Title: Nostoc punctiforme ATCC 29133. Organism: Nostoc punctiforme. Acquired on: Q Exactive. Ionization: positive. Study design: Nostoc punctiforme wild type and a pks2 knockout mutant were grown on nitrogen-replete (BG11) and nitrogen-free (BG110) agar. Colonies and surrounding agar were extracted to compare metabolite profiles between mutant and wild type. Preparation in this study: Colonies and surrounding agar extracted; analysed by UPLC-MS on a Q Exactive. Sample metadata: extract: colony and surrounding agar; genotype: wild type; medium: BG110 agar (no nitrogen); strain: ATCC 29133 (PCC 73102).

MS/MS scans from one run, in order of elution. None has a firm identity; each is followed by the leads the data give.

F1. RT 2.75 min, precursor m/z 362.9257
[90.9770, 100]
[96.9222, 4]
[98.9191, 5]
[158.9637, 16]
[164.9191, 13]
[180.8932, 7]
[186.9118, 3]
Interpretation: Reads as salt cluster ion (C5H5O10Na6+). Confidence 0.94.

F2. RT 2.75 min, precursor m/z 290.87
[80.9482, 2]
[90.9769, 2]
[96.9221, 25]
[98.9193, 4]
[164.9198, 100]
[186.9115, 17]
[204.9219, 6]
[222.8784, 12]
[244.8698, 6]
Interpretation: Reads as inorganic or metal-containing ion. Confidence 0.65.

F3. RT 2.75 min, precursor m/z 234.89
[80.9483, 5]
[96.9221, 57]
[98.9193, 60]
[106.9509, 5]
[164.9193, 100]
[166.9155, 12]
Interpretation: Reads as inorganic or metal-containing ion. Confidence 0.65.
